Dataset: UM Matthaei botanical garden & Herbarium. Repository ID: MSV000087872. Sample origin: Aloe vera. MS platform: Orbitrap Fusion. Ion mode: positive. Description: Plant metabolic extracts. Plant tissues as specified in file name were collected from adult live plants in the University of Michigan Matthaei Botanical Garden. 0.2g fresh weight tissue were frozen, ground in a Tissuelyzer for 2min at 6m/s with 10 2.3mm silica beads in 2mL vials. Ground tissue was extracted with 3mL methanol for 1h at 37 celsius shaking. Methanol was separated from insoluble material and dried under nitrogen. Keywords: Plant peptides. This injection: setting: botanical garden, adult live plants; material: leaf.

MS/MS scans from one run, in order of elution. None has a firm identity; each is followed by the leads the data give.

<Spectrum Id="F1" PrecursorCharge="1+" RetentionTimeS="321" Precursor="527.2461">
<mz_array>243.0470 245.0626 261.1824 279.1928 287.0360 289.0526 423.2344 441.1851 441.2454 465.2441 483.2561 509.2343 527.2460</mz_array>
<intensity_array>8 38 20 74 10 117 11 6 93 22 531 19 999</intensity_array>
<ann>"" "C8H14NaO7+" "" "C15H28NaO3+" "" "C9H14NaO9+" "" "" "C21H38NaO8+ loss of C3H2O3" "C23H38NaO8+ loss of CH2O3" "C23H40NaO9+ loss of CO2" "" "C24H40NaO11+ precursor"</ann>
</Spectrum>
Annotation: Ion C24H40NaO11+, likely [M+Na]+ of C24H40O11; structure open.

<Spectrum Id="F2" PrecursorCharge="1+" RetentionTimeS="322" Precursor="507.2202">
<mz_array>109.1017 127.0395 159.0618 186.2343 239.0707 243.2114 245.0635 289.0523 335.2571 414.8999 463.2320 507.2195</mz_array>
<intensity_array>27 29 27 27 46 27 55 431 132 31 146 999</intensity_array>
<ann>"C8H13+" "C6H7O3+" "" "" "C15H11O3+" "C18H27+" "C8H14NaO7+" "C9H14NaO9+" "" "" "C23H36NaO8+ loss of CO2" "C24H36NaO10+ precursor"</ann>
</Spectrum>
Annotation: Ion C24H36NaO10+, likely [M+Na]+ of C24H36O10; structure open.

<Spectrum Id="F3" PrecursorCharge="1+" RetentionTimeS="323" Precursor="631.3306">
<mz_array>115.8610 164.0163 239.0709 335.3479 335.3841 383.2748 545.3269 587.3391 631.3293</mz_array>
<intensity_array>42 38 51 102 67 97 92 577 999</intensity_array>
<ann>"" "" "C15H11O3+" "" "" "" "" "C28H52NaO11+ loss of CO2" "C29H52NaO13+ precursor"</ann>
</Spectrum>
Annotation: Tentative composition C29H52NaO13+. A better scan would help confirm this.

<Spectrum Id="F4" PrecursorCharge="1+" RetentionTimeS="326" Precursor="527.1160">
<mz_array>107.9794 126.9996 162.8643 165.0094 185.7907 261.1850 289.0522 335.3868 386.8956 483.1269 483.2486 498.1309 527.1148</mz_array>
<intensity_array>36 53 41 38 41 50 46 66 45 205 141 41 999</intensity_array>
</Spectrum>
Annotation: Tentative composition C24H24NaO12+.

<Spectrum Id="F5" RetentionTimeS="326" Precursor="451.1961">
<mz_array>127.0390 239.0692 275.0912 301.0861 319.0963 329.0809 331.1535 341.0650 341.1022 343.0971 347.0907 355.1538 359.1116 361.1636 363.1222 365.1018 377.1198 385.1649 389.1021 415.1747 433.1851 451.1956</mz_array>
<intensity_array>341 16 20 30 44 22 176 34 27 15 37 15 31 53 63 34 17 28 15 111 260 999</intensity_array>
<ann>"C6H7O3+" "" "C15H15O5+" "" "C20H15O4+" "" "C19H23O5+" "" "" "" "" "C21H23O5+ loss of C2H8O4" "" "C20H25O6+ loss of C3H6O3" "C22H19O5+ loss of CH12O4" "" "" "C22H25O6+ loss of CH6O3" "" "C23H27O7+ loss of 2 H2O" "C23H29O8+ loss of H2O" "C23H31O9+ precursor"</ann>
</Spectrum>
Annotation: Ion C23H31O9+, likely [M+H]+ of C23H30O9; structure open.
Candidates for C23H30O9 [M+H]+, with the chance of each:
CCCCOc1cc(C)c2c(=O)cc(CC(C)=O)oc2c1C1OC(CO)C(O)C(O)C1O 10%
something else 90%

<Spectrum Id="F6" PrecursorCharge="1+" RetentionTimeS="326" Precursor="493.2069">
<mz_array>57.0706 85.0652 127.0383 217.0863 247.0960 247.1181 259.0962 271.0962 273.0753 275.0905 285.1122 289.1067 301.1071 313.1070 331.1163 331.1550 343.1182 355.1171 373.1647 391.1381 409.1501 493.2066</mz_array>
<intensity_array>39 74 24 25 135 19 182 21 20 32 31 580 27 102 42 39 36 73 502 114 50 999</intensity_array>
<ann>"C4H9+" "C5H9O+" "C6H7O3+" "C13H13O3+" "C14H15O4+" "" "C15H15O4+" "" "" "C15H15O5+" "C17H17O4+" "C16H17O5+" "C17H17O5+" "C18H17O5+" "C18H19O6+" "C19H23O5+" "C19H19O6+" "" "C21H25O6+" "C20H23O8+" "C20H25O9+ loss of C5H8O" "C25H33O10+ precursor"</ann>
</Spectrum>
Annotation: Tentative composition C25H33O10+. A better scan would help confirm this.

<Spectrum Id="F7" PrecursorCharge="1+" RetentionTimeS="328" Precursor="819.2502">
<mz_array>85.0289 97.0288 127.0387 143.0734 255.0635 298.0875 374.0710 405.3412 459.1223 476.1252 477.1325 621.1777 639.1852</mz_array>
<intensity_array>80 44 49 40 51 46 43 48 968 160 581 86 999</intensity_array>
<ann>"C4H5O2+" "C5H5O2+" "C6H7O3+" "" "" "" "" "" "C30H19O5+" "C30H20O6+•" "C30H21O6+" "C36H29O10+" "C36H31O11+"</ann>
</Spectrum>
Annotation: Ion C42H43O17+, likely [M+H]+ of C42H42O17; structure open.

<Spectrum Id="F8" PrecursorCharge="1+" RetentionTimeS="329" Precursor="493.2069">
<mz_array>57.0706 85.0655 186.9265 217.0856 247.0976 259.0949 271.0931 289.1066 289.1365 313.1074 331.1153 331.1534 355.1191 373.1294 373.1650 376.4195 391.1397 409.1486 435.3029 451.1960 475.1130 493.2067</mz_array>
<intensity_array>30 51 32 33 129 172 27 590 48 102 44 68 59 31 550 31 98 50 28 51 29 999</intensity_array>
<ann>"C4H9+" "C5H9O+" "" "C13H13O3+" "C14H15O4+" "" "" "C16H17O5+" "" "C18H17O5+" "" "C19H23O5+" "" "C20H21O7+" "C21H25O6+" "" "C20H23O8+" "C20H25O9+ loss of C5H8O" "" "C23H31O9+ loss of C2H2O" "" "C25H33O10+ precursor"</ann>
</Spectrum>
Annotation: Tentative composition C25H33O10+. A better scan would help confirm this.

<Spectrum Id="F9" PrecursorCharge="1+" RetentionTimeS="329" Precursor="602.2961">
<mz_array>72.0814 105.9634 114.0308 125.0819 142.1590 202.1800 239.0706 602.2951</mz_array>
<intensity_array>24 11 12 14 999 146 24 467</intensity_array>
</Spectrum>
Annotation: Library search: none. Ranked ion formulas (unconfirmed): C32H44NO10+ 0.67; C27H49NNaO10S+ 0.08. By mass alone: 142.1590 C9H20N+.

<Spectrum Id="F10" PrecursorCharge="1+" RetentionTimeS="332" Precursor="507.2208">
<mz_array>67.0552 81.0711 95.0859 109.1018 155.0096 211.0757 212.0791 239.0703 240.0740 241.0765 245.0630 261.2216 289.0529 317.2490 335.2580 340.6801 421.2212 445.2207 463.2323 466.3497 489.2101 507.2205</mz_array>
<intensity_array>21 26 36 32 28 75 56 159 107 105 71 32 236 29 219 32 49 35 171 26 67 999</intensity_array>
<ann>"C5H7+" "" "C7H11+" "C8H13+" "" "C14H11O2+" "" "C15H11O3+" "" "" "C8H14NaO7+" "C18H29O+" "C9H14NaO9+" "C21H33O2+" "C21H35O3+" "" "C21H34NaO7+ loss of C3H2O3" "C23H34NaO7+ loss of CH2O3" "C23H36NaO8+ loss of CO2" "" "C24H34NaO9+ loss of H2O" "C24H36NaO10+ precursor"</ann>
</Spectrum>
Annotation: Tentative composition C24H36NaO10+.

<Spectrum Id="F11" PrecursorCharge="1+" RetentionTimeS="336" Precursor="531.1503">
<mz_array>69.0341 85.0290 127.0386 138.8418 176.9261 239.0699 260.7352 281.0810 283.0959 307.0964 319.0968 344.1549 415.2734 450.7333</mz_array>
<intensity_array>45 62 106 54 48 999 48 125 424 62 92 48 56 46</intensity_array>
<ann>"C4H5O+" "C4H5O2+" "C6H7O3+" "" "" "C15H11O3+" "" "C17H13O4+" "C17H15O4+" "C19H15O4+" "C20H15O4+" "" "" ""</ann>
</Spectrum>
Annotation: Tentative composition C26H27O12+.

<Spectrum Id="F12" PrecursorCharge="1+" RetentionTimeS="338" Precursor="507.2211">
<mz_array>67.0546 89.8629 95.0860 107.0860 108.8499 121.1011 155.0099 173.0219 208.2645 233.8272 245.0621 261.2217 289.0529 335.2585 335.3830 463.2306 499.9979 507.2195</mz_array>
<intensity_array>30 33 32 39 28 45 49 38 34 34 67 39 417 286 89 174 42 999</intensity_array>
<ann>"C5H7+" "" "C7H11+" "C8H11+" "" "C9H13+" "" "C8H6NaO3+" "" "" "C8H14NaO7+" "C18H29O+" "C9H14NaO9+" "C21H35O3+" "" "C23H36NaO8+ loss of CO2" "" "C24H36NaO10+ precursor"</ann>
</Spectrum>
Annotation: Tentative composition C24H36NaO10+.

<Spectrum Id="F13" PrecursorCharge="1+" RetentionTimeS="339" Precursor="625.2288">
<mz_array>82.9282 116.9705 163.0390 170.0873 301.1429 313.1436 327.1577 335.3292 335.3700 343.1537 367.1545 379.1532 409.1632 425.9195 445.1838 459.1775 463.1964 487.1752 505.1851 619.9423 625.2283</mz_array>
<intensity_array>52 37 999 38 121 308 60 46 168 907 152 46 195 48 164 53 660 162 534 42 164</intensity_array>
<ann>"" "" "C9H7O3+" "" "C18H21O4+" "C19H21O4+" "" "" "" "C20H23O5+" "C22H23O5+" "C23H23O5+" "C24H25O6+" "" "C24H29O8+" "" "C24H31O9+" "C29H27O7+" "C29H29O8+" "" "C33H37O12+ precursor"</ann>
</Spectrum>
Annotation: Tentative composition C33H37O12+.

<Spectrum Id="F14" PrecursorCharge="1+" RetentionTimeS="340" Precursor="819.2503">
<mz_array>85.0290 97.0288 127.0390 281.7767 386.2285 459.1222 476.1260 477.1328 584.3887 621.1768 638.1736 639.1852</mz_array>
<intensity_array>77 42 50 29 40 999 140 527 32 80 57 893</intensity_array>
<ann>"C4H5O2+" "C5H5O2+" "C6H7O3+" "" "" "C30H19O5+" "C30H20O6+•" "C30H21O6+" "" "C36H29O10+" "" "C36H31O11+"</ann>
</Spectrum>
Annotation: Ion C42H43O17+, likely [M+H]+ of C42H42O17; structure open. Class: Anthracenes.

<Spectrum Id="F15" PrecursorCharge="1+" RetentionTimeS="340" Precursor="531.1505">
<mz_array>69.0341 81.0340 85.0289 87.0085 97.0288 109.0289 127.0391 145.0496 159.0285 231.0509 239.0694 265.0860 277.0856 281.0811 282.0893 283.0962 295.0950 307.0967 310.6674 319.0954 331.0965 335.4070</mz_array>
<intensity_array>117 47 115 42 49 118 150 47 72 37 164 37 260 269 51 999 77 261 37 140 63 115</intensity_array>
<ann>"C4H5O+" "C5H5O+" "C4H5O2+" "C3H3O3+" "C5H5O2+" "C6H5O2+" "C6H7O3+" "C6H9O4+" "C6H7O5+" "" "C15H11O3+" "" "C18H13O3+" "C17H13O4+" "" "C17H15O4+" "" "C19H15O4+" "" "C20H15O4+" "C21H15O4+" ""</ann>
</Spectrum>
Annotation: Ion C26H27O12+, likely [M+H]+ of C26H26O12; structure open.

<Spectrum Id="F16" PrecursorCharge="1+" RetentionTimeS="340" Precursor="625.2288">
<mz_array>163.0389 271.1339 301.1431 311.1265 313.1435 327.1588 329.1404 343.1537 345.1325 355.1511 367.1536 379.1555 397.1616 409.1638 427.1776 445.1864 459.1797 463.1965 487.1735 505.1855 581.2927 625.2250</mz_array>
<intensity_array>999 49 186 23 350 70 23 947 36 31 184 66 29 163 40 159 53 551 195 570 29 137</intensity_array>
<ann>"C9H7O3+" "C17H19O3+" "C18H21O4+" "" "C19H21O4+" "C20H23O4+" "" "C20H23O5+" "" "" "C22H23O5+" "C23H23O5+" "" "C24H25O6+" "" "C24H29O8+" "C28H27O6+" "C24H31O9+" "C29H27O7+" "C29H29O8+" "" "C33H37O12+ precursor"</ann>
</Spectrum>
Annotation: Tentative composition C33H37O12+.

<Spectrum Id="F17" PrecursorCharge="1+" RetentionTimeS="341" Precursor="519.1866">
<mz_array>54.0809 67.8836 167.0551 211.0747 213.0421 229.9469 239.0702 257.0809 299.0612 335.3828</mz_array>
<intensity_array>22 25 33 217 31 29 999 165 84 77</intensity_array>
<ann>"" "" "" "C14H11O2+" "" "" "C15H11O3+" "C15H13O4+" "C9H15O11+" ""</ann>
</Spectrum>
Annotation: Ion C26H31O11+, likely [M+H]+ of C26H30O11; structure open.

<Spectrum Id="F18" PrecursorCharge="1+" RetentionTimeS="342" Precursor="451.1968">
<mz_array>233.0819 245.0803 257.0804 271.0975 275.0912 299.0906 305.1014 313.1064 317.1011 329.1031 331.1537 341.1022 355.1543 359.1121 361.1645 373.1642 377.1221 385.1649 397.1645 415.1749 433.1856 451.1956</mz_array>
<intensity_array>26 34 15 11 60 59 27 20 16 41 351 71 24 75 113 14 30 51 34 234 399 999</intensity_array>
<ann>"C13H13O4+" "C14H13O4+" "" "" "C15H15O5+" "" "C16H17O6+" "" "C17H17O6+" "" "C19H23O5+" "" "C21H23O5+ loss of C2H8O4" "" "C20H25O6+ loss of C3H6O3" "" "C19H21O8+ loss of C4H10O" "C22H25O6+ loss of CH6O3" "C23H25O6+ loss of 3 H2O" "C23H27O7+ loss of 2 H2O" "C23H29O8+ loss of H2O" "C23H31O9+ precursor"</ann>
</Spectrum>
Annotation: Ion C23H31O9+, likely [M+H]+ of C23H30O9; structure open.
Candidates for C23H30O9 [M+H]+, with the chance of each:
CCCCOc1cc(C)c2c(=O)cc(CC(C)=O)oc2c1C1OC(CO)C(O)C(O)C1O 35%
something else 65%

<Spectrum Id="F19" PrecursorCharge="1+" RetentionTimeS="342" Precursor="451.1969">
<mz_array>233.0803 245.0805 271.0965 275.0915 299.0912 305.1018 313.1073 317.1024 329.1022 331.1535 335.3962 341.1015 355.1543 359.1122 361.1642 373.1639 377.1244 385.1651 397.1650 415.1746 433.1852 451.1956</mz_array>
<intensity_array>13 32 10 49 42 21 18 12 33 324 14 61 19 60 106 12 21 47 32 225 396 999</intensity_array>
<ann>"" "C14H13O4+" "" "C15H15O5+" "" "C16H17O6+" "" "" "" "C19H23O5+" "" "" "C21H23O5+ loss of C2H8O4" "" "C20H25O6+ loss of C3H6O3" "" "C19H21O8+ loss of C4H10O" "C22H25O6+ loss of CH6O3" "C23H25O6+ loss of 3 H2O" "C23H27O7+ loss of 2 H2O" "C23H29O8+ loss of H2O" "C23H31O9+ precursor"</ann>
</Spectrum>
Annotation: Ion C23H31O9+, likely [M+H]+ of C23H30O9; structure open.
Candidates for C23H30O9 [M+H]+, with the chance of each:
CCCCOc1cc(C)c2c(=O)cc(CC(C)=O)oc2c1C1OC(CO)C(O)C(O)C1O 35%
something else 65%

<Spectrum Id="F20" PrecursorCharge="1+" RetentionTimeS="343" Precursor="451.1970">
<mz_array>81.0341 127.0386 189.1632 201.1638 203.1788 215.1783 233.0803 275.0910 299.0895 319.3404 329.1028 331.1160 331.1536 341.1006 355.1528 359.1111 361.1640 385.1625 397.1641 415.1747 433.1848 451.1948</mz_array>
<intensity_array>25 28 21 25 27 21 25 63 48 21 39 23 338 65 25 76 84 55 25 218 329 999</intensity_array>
<ann>"C5H5O+" "C6H7O3+" "C14H21+" "C15H21+" "C15H23+" "" "C13H13O4+" "C15H15O5+" "" "" "" "" "C19H23O5+" "" "C21H23O5+ loss of C2H8O4" "" "C20H25O6+ loss of C3H6O3" "" "C23H25O6+ loss of 3 H2O" "C23H27O7+ loss of 2 H2O" "C23H29O8+ loss of H2O" "C23H31O9+ precursor"</ann>
</Spectrum>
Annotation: Ion C23H31O9+, likely [M+H]+ of C23H30O9; structure open.
Candidates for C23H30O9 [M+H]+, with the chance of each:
CCCCOc1cc(C)c2c(=O)cc(CC(C)=O)oc2c1C1OC(CO)C(O)C(O)C1O 35%
something else 65%

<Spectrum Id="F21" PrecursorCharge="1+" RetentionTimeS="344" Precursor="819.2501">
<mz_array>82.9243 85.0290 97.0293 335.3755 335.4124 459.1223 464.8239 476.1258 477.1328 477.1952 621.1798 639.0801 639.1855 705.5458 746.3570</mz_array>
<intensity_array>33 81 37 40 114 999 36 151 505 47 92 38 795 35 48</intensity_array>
<ann>"" "C4H5O2+" "" "" "" "C30H19O5+" "" "C30H20O6+•" "C30H21O6+" "" "C29H33O15+" "" "C36H31O11+" "" ""</ann>
</Spectrum>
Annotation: Ion C42H43O17+, likely [M+H]+ of C42H42O17; structure open. Class: Anthracenes.

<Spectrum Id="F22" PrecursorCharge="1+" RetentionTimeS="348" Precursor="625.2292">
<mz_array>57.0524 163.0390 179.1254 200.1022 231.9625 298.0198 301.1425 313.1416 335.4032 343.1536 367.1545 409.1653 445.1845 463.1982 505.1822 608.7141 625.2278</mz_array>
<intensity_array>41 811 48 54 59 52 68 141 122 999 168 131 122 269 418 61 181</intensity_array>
<ann>"" "C9H7O3+" "" "" "" "" "C18H21O4+" "" "" "C20H23O5+" "C22H23O5+" "C24H25O6+" "C24H29O8+" "C24H31O9+" "" "" "C33H37O12+ precursor"</ann>
</Spectrum>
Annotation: Tentative composition C33H37O12+.
